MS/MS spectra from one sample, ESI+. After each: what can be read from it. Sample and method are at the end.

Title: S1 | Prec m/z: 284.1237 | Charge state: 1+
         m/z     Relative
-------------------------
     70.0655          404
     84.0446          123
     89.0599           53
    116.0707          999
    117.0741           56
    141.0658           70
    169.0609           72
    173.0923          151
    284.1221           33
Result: [M+H]+ of C12H17N3O5; a weak lead is O=C1CCC(C(=O)NCC(=O)N2CCCC2C(=O)O)N1 or something close to it. RT 41 s.
Annotated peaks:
  m/z 284.1221 C12H18N3O5+ (precursor)
  m/z 173.0923 C7H13N2O3+
  m/z 169.0609 C7H9N2O3+
  m/z 141.0658 C6H9N2O2+
  m/z 116.0707 C5H10NO2+
  m/z 89.0599 C4H9O2+
  m/z 84.0446 C4H6NO+
  m/z 70.0655 C4H8N+
Structure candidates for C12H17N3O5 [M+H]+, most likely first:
  O=C1CCC(C(=O)NCC(=O)N2CCCC2C(=O)O)N1, p=0.63
  Cyclopetide 2, O=C(O)CCC1N=C(O)C2CCCN2C(=O)CN=C1O, p=0.05
  not listed, p=0.32

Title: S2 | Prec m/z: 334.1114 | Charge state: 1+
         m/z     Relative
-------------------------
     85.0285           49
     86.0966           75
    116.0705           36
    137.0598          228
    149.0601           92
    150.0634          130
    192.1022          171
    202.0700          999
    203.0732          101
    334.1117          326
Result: C12H17N5NaO5+; most likely C12H17N5O5 as [M+Na]+. No structure assigned. Likely class: Purine nucleosides. RT 45 s.
Annotated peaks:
  m/z 334.1117 C12H17N5NaO5+ (precursor)
  m/z 202.0700 C7H9N5NaO+
  m/z 150.0634 C5H9N3NaO+
  m/z 149.0601 C9H9O2+
  m/z 137.0598 C8H9O2+
  m/z 86.0966 C5H12N+
  m/z 85.0285 C4H5O2+
Structure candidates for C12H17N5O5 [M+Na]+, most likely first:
  N2,N2-Dimethylguanosine, CN(C)c1nc2c(ncn2C2OC(CO)C(O)C2O)c(=O)[nH]1, p=0.30
  CCNc1nc2c(ncn2C2OC(CO)C(O)C2O)c(=O)[nH]1, p=0.04
  not listed, p=0.66

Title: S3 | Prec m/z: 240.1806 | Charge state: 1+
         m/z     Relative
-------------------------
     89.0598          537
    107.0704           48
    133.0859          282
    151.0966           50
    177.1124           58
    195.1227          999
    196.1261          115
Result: [M+NH4]+ of C10H22O5, probably 3,6,9,12-Tetraoxatetradecan-1-ol, CCOCCOCCOCCOCCO. RT 37 s.
Annotated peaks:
  m/z 195.1227 C8H19O5+ (C2H7N lost)
  m/z 177.1124 C8H17O4+ (C2H9NO lost)
  m/z 151.0966 C6H15O4+ (C4H11NO lost)
  m/z 107.0704 C4H11O3+
  m/z 89.0598 C4H9O2+
Structure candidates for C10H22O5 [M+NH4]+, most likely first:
  3,6,9,12-Tetraoxatetradecan-1-ol, CCOCCOCCOCCOCCO, p=0.73
  not listed, p=0.27

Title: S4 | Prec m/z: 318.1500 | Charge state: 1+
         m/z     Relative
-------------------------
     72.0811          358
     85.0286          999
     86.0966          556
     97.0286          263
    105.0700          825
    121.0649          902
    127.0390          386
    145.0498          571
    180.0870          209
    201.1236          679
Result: Fragments with one fitting formula: 105.0700 C8H9+, 86.0966 C5H12N+, 85.0286 C4H5O2+, 72.0811 C4H10N+. No formula scored well. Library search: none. RT 43 s.

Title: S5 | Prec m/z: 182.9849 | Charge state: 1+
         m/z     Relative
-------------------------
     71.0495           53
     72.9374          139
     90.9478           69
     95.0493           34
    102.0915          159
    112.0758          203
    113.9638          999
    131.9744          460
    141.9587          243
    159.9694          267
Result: Reads as inorganic or metal-containing ion. RT 44 s.

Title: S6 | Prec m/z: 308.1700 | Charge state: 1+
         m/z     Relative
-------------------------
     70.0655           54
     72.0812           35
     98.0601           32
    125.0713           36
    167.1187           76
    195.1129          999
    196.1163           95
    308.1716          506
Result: C14H22N5O3+; most likely C14H21N5O3 as [M+H]+. No structure assigned. RT 42 s.
Annotated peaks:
  m/z 308.1716 C14H22N5O3+ (precursor)
  m/z 195.1129 C10H15N2O2+
  m/z 167.1187 C9H15N2O+
  m/z 70.0655 C4H8N+

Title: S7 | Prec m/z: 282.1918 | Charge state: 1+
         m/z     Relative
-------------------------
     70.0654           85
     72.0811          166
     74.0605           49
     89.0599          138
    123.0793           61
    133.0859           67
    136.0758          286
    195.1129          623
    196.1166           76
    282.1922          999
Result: Best ion formula, uncertain: C12H28NO6+. This ion alone may not settle the call. RT 42 s.
Annotated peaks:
  m/z 282.1922 C12H28NO6+ (precursor)
  m/z 136.0758 C8H10NO+
  m/z 133.0859 C6H13O3+
  m/z 89.0599 C4H9O2+
  m/z 74.0605 C3H8NO+
  m/z 72.0811 C4H10N+
  m/z 70.0654 C4H8N+

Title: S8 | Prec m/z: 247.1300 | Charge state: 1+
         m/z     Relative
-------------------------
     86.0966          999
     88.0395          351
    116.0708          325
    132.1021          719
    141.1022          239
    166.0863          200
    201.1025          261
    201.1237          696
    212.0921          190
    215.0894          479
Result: C10H19N2O5+; most likely C10H18N2O5 as [M+H]+. No structure assigned. RT 44 s.
Annotated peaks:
  m/z 212.0921 C10H14NO4+ (H2O + NH3 lost)
  m/z 201.1237 C9H17N2O3+ (CH2O2 lost)
  m/z 166.0863 C9H12NO2+ (CH7NO3 lost)
  m/z 141.1022 C7H13N2O+
  m/z 132.1021 C6H14NO2+
  m/z 116.0708 C5H10NO2+
  m/z 88.0395 C3H6NO2+
  m/z 86.0966 C5H12N+
Structure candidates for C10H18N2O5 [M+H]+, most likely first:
  aspartylleucine, CC(C)CC(NC(=O)C(N)CC(=O)O)C(=O)O, p=0.30
  Asp-Ile, CCC(C)C(NC(=O)C(N)CC(=O)O)C(=O)O, p=0.23
  not listed, p=0.47

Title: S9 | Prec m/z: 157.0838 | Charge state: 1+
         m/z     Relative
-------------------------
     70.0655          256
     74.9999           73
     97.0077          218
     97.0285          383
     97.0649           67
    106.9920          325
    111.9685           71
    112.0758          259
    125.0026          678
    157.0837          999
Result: No formula scored well. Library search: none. RT 41 s.

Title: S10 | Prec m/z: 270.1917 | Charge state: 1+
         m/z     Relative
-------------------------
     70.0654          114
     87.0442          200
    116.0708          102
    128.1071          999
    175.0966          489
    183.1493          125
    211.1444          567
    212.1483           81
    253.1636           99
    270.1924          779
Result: Fragments with one fitting formula: 70.0654 C4H8N+. No formula scored well. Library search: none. RT 47 s.

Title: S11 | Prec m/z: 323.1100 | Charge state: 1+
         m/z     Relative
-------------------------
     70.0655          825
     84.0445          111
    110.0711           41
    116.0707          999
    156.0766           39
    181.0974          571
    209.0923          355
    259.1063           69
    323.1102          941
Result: Fragments with one fitting formula: 116.0707 C5H10NO2+, 84.0445 C4H6NO+, 70.0655 C4H8N+. No formula scored well. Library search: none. RT 45 s.

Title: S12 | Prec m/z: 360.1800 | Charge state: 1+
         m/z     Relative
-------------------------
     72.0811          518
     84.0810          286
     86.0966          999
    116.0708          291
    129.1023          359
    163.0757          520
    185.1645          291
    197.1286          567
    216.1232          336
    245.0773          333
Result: Ion formula C20H26NO5+; adduct and structure open. Likely class: Benzene and substituted derivatives. A better scan would help confirm this. RT 43 s.
Annotated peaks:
  m/z 216.1232 C10H18NO4+
  m/z 163.0757 C10H11O2+

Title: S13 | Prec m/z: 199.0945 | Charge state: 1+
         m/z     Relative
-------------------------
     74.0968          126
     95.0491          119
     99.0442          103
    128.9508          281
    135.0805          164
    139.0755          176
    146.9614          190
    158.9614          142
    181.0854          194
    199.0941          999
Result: No formula scored well. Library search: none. RT 46 s.

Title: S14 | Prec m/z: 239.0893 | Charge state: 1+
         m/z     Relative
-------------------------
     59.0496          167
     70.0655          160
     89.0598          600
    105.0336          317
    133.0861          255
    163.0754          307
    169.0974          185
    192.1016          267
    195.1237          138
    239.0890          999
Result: Fragments with one fitting formula: 89.0598 C4H9O2+, 70.0655 C4H8N+, 59.0496 C3H7O+. No formula scored well. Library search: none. RT 47 s.

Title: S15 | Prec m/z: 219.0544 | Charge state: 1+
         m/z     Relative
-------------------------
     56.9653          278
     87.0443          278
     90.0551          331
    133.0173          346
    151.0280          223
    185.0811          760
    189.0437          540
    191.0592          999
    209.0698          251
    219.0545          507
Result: Likely calcium adduct ion: CaC7H15O5+. A better scan would help confirm this. RT 44 s.

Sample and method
Organism: Homo sapiens
Mass spectrometer: Q Exactive
This injection: method: C18 reverse phase, positive ESI, Q Exactive; material: feces; extract: ethanol-water (9:1); time: day 14
Tags: SEED, untargeted metabolomics, fecal
